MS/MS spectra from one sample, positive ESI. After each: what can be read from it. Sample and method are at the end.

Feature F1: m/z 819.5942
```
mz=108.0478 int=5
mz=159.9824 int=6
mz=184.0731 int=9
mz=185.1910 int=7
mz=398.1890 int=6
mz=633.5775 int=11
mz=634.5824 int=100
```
The ion is C44H85NO10P+. What was isolated is the M+1 isotope of that ion.

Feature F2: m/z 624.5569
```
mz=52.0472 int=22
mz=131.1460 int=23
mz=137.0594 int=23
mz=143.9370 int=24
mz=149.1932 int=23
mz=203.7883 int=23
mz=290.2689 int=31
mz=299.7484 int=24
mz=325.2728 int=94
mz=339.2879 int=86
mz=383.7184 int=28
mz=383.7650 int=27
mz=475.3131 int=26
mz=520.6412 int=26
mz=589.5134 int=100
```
The ion is C38H74NO5+.

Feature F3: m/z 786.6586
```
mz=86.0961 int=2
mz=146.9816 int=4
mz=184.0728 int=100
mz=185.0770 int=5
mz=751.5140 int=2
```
Tentatively the lipid SM 40:2;O2 (C45H89N2O6P, [M+H]+). What was isolated is the M+1 isotope of that ion.

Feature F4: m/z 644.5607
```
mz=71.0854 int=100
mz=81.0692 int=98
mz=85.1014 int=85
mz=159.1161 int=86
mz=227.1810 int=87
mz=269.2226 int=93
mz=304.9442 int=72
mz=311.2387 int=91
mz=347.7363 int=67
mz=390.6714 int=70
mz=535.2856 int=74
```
Best ion formula, uncertain: C41H74NO4+. A better scan would help confirm this.

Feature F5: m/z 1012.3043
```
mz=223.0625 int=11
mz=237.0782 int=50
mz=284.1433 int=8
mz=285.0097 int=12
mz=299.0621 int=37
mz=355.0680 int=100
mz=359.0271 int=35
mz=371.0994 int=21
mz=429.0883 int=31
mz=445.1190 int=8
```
Reads as siloxane background ion.

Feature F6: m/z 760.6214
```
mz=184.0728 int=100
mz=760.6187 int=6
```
Lipid PC O-35:1 (C43H86NO7P, [M+H]+); chains and positions are not fixed.
Peak assignments: 184.0728 C5H15NO4P+ | 760.6187 C43H87NO7P+ (precursor)

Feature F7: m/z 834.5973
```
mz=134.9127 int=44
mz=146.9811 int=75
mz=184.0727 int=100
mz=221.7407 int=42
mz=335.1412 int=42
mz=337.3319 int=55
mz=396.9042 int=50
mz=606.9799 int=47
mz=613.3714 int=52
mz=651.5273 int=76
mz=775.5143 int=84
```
Best ion formula, uncertain: C46H86NNaO8P+. This ion alone may not settle the call.

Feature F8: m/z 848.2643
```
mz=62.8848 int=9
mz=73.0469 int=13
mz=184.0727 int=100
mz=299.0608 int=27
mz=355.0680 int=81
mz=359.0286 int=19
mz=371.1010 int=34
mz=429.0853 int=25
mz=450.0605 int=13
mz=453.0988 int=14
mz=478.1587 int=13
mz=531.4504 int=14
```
Reads as siloxane background ion.

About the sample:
Source: Homo sapiens
Mass spectrometer: Thermo Q Exactive Orbitrap
Preparation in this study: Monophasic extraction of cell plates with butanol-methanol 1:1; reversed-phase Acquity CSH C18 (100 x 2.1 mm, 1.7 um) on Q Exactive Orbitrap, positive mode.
Sample metadata: strain: CWR22res; extract: butanol-methanol 1:1; genotype: empty vector control; material: prostate cancer cells; condition: CWR22res_EV
Project: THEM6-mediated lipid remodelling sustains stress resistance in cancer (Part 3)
